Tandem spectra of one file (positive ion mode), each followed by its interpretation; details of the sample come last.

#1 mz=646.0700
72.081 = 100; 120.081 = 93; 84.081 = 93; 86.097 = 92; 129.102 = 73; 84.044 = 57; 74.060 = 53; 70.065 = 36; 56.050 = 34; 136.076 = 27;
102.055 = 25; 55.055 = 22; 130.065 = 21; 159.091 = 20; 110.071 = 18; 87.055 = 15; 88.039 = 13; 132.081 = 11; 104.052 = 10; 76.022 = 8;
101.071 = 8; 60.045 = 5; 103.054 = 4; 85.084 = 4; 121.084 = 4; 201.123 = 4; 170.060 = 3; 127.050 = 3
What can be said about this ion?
Low-mass fragments fit 129.102 C6H13N2O+, 120.081 C8H10N+, 86.097 C5H12N+, 84.081 C5H10N+, 84.044 C4H6NO+, 74.060 C3H8NO+, 72.081 C4H10N+, 70.065 C4H8N+. Possible markers: 120.081 (phenylalanine immonium), 86.097 (leucine or isoleucine immonium), 84.081 (lysine or pipecolate immonium). No formula scored well. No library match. It comes off at 4.1 min.

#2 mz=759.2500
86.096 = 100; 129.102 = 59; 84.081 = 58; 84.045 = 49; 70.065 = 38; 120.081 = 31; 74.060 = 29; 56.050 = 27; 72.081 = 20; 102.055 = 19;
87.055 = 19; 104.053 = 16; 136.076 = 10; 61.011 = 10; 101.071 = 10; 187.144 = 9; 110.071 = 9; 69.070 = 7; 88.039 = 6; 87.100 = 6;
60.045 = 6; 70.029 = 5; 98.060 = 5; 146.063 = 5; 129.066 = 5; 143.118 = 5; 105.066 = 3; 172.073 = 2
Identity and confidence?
Low-mass fragments fit 129.102 C6H13N2O+, 120.081 C8H10N+, 86.096 C5H12N+, 84.081 C5H10N+, 84.045 C4H6NO+, 74.060 C3H8NO+, 70.065 C4H8N+, 56.050 C3H6N+. Possible markers: 120.081 (phenylalanine immonium), 86.096 (leucine or isoleucine immonium), 84.081 (lysine or pipecolate immonium). No formula scored well. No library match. It comes off at 4.1 min.

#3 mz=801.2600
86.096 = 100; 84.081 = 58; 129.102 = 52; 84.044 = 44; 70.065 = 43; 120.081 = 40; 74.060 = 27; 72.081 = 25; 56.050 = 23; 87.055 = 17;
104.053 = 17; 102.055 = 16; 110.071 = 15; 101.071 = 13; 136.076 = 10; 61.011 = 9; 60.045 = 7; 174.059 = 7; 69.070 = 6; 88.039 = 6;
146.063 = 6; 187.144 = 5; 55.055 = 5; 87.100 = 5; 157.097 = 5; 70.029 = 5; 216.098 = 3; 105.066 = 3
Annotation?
Low-mass fragments fit 129.102 C6H13N2O+, 120.081 C8H10N+, 86.096 C5H12N+, 84.081 C5H10N+, 84.044 C4H6NO+, 74.060 C3H8NO+, 72.081 C4H10N+, 70.065 C4H8N+. Possible markers: 120.081 (phenylalanine immonium), 86.096 (leucine or isoleucine immonium), 84.081 (lysine or pipecolate immonium). No formula scored well. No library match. It comes off at 4.2 min.

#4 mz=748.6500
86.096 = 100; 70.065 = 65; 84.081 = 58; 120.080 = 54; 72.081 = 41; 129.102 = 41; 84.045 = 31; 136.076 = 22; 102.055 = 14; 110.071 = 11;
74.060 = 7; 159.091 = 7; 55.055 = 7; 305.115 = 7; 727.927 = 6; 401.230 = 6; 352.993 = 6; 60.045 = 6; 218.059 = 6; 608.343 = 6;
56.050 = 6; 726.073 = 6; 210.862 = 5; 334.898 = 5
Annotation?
Low-mass fragments fit 136.076 C8H10NO+, 129.102 C6H13N2O+, 120.080 C8H10N+, 86.096 C5H12N+, 84.081 C5H10N+, 84.045 C4H6NO+, 72.081 C4H10N+, 70.065 C4H8N+. Possible markers: 136.076 (tyrosine immonium), 120.080 (phenylalanine immonium), 86.096 (leucine or isoleucine immonium). No formula scored well. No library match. It comes off at 4.3 min.

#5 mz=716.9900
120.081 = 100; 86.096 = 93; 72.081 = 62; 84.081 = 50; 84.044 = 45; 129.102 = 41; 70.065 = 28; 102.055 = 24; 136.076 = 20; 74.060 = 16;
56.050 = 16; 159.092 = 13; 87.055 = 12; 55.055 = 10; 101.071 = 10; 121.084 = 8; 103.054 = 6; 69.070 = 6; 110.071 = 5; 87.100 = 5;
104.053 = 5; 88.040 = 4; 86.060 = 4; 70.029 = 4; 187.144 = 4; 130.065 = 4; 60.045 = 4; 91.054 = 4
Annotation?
Low-mass fragments fit 129.102 C6H13N2O+, 120.081 C8H10N+, 102.055 C4H8NO2+, 86.096 C5H12N+, 84.081 C5H10N+, 84.044 C4H6NO+, 72.081 C4H10N+, 70.065 C4H8N+. Possible markers: 120.081 (phenylalanine immonium), 86.096 (leucine or isoleucine immonium), 84.081 (lysine or pipecolate immonium). No formula scored well. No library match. It comes off at 4.3 min.

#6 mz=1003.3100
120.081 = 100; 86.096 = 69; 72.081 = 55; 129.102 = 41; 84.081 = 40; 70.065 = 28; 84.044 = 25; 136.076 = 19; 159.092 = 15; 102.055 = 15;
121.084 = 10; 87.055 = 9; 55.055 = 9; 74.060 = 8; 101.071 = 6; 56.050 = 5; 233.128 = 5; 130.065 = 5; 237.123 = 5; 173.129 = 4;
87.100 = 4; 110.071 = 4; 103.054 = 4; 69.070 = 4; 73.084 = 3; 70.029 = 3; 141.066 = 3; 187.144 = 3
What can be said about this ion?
Low-mass fragments fit 136.076 C8H10NO+, 129.102 C6H13N2O+, 120.081 C8H10N+, 86.096 C5H12N+, 84.081 C5H10N+, 84.044 C4H6NO+, 72.081 C4H10N+, 70.065 C4H8N+. Possible markers: 136.076 (tyrosine immonium), 120.081 (phenylalanine immonium), 86.096 (leucine or isoleucine immonium). No formula scored well. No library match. It comes off at 4.4 min.

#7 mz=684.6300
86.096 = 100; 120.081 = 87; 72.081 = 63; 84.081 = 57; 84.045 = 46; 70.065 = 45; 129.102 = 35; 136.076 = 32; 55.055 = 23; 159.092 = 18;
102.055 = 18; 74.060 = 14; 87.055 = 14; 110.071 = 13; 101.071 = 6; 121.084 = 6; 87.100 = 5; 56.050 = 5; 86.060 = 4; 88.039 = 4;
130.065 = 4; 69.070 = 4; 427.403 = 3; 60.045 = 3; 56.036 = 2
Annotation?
Low-mass fragments fit 136.076 C8H10NO+, 129.102 C6H13N2O+, 120.081 C8H10N+, 86.096 C5H12N+, 84.081 C5H10N+, 84.045 C4H6NO+, 72.081 C4H10N+, 70.065 C4H8N+. Possible markers: 136.076 (tyrosine immonium), 120.081 (phenylalanine immonium), 86.096 (leucine or isoleucine immonium). Tentative formulas, best first: C45H82NO3+ 0.33. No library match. It comes off at 4.4 min.

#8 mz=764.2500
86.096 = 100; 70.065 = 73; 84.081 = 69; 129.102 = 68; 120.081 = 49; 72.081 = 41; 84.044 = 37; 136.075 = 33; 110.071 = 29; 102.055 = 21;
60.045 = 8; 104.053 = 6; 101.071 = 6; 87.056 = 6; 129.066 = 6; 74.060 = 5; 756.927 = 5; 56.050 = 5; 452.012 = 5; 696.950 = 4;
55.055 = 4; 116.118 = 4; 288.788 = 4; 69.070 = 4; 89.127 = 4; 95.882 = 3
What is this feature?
Low-mass fragments fit 136.075 C8H10NO+, 129.102 C6H13N2O+, 120.081 C8H10N+, 86.096 C5H12N+, 84.081 C5H10N+, 84.044 C4H6NO+, 72.081 C4H10N+, 70.065 C4H8N+. Possible markers: 136.075 (tyrosine immonium), 120.081 (phenylalanine immonium), 86.096 (leucine or isoleucine immonium). No formula scored well. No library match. It comes off at 4.4 min.

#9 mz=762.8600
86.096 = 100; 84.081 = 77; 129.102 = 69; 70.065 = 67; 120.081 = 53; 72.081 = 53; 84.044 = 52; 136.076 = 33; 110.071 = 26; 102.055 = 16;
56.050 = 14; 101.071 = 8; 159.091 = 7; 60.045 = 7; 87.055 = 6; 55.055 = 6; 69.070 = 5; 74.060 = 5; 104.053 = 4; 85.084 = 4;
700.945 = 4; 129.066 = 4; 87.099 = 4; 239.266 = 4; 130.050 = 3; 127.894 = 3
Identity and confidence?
Low-mass fragments fit 136.076 C8H10NO+, 129.102 C6H13N2O+, 120.081 C8H10N+, 86.096 C5H12N+, 84.081 C5H10N+, 84.044 C4H6NO+, 72.081 C4H10N+, 70.065 C4H8N+. Possible markers: 136.076 (tyrosine immonium), 120.081 (phenylalanine immonium), 86.096 (leucine or isoleucine immonium). No formula scored well. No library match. It comes off at 4.5 min.

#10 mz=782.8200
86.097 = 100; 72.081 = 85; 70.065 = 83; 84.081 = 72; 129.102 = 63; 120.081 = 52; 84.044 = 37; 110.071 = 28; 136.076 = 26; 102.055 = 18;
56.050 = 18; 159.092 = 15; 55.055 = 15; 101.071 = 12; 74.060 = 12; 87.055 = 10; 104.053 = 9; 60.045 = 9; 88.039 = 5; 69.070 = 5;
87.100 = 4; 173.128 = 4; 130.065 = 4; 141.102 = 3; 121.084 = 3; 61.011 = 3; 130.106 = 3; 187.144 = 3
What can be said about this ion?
Low-mass fragments fit 129.102 C6H13N2O+, 120.081 C8H10N+, 110.071 C5H8N3+, 86.097 C5H12N+, 84.081 C5H10N+, 84.044 C4H6NO+, 72.081 C4H10N+, 70.065 C4H8N+. Possible markers: 120.081 (phenylalanine immonium), 110.071 (histidine immonium), 86.097 (leucine or isoleucine immonium). No formula scored well. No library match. It comes off at 4.5 min.

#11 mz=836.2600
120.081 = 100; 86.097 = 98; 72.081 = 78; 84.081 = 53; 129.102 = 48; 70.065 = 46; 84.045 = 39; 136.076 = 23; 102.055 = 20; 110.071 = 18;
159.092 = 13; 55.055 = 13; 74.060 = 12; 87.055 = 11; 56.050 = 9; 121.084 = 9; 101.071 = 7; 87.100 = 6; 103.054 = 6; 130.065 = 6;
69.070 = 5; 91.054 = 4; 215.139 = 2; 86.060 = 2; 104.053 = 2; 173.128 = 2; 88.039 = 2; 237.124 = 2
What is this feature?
Low-mass fragments fit 136.076 C8H10NO+, 129.102 C6H13N2O+, 120.081 C8H10N+, 86.097 C5H12N+, 84.081 C5H10N+, 84.045 C4H6NO+, 72.081 C4H10N+, 70.065 C4H8N+. Possible markers: 136.076 (tyrosine immonium), 120.081 (phenylalanine immonium), 86.097 (leucine or isoleucine immonium). No formula scored well. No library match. It comes off at 4.6 min.

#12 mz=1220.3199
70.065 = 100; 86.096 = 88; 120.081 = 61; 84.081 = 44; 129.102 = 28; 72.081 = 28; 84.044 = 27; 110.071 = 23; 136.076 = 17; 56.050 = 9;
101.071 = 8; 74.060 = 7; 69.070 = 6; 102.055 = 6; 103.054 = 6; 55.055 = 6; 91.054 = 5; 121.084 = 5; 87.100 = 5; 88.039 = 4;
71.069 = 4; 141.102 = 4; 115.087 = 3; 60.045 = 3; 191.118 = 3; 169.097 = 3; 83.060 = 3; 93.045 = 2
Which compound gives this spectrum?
Low-mass fragments fit 129.102 C6H13N2O+, 120.081 C8H10N+, 110.071 C5H8N3+, 86.096 C5H12N+, 84.081 C5H10N+, 84.044 C4H6NO+, 72.081 C4H10N+, 70.065 C4H8N+. Possible markers: 120.081 (phenylalanine immonium), 110.071 (histidine immonium), 86.096 (leucine or isoleucine immonium). No formula scored well. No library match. It comes off at 4.6 min.

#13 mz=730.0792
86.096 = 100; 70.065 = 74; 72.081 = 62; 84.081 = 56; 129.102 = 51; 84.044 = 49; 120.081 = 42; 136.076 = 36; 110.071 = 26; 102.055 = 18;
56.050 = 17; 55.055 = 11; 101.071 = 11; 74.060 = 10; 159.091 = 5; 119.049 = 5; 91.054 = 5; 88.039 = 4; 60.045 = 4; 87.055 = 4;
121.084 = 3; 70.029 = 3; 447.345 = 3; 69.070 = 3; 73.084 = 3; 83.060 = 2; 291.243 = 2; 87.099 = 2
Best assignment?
Low-mass fragments fit 136.076 C8H10NO+, 129.102 C6H13N2O+, 120.081 C8H10N+, 86.096 C5H12N+, 84.081 C5H10N+, 84.044 C4H6NO+, 72.081 C4H10N+, 70.065 C4H8N+. Possible markers: 136.076 (tyrosine immonium), 120.081 (phenylalanine immonium), 86.096 (leucine or isoleucine immonium). No formula scored well. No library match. It comes off at 4.6 min.

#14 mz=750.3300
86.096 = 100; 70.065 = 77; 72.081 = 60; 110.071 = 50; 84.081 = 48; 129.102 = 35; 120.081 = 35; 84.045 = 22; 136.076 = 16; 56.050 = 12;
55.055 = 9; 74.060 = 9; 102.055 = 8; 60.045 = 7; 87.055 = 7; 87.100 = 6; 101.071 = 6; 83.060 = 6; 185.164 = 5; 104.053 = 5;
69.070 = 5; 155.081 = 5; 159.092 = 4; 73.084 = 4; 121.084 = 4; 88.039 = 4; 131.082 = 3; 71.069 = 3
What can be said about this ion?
Low-mass fragments fit 129.102 C6H13N2O+, 120.081 C8H10N+, 110.071 C5H8N3+, 86.096 C5H12N+, 84.081 C5H10N+, 84.045 C4H6NO+, 72.081 C4H10N+, 70.065 C4H8N+. Possible markers: 120.081 (phenylalanine immonium), 110.071 (histidine immonium), 86.096 (leucine or isoleucine immonium). No formula scored well. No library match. It comes off at 4.7 min.

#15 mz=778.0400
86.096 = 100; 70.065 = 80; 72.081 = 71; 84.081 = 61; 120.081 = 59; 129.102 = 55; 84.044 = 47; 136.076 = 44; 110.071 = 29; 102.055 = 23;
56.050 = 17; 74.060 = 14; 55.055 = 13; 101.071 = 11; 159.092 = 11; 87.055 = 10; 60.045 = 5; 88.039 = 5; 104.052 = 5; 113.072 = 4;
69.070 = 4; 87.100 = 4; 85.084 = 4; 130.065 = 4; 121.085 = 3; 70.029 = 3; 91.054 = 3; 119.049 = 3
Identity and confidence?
Low-mass fragments fit 136.076 C8H10NO+, 129.102 C6H13N2O+, 120.081 C8H10N+, 86.096 C5H12N+, 84.081 C5H10N+, 84.044 C4H6NO+, 72.081 C4H10N+, 70.065 C4H8N+. Possible markers: 136.076 (tyrosine immonium), 120.081 (phenylalanine immonium), 86.096 (leucine or isoleucine immonium). No formula scored well. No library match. It comes off at 4.8 min.

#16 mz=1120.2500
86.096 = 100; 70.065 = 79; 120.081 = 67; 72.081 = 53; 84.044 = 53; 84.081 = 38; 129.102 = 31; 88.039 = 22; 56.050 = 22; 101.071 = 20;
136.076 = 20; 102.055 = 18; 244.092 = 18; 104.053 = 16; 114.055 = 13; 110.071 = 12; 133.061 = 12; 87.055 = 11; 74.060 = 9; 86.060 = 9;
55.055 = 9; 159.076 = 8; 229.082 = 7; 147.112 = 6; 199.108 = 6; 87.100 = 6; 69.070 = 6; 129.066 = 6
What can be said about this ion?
Low-mass fragments fit 129.102 C6H13N2O+, 120.081 C8H10N+, 88.039 C3H6NO2+, 86.096 C5H12N+, 84.081 C5H10N+, 84.044 C4H6NO+, 72.081 C4H10N+, 70.065 C4H8N+. Possible markers: 120.081 (phenylalanine immonium), 86.096 (leucine or isoleucine immonium), 84.081 (lysine or pipecolate immonium). No formula scored well. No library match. It comes off at 5.0 min.

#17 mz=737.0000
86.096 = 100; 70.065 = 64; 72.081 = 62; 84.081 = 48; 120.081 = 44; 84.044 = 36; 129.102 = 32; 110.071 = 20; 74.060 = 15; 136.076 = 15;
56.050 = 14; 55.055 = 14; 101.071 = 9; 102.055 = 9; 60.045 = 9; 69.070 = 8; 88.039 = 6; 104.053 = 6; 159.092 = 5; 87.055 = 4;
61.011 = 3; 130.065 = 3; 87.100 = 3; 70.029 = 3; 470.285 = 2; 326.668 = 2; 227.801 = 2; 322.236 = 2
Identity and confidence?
Low-mass fragments fit 129.102 C6H13N2O+, 120.081 C8H10N+, 110.071 C5H8N3+, 86.096 C5H12N+, 84.081 C5H10N+, 84.044 C4H6NO+, 72.081 C4H10N+, 70.065 C4H8N+. Possible markers: 120.081 (phenylalanine immonium), 110.071 (histidine immonium), 86.096 (leucine or isoleucine immonium). No formula scored well. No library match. It comes off at 5.0 min.

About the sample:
Organism or sample type: Mus musculus
MS platform: Q Exactive
Run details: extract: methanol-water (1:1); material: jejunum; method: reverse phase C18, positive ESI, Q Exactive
Project: ABX 3D Mouse Plates 1-16
Repository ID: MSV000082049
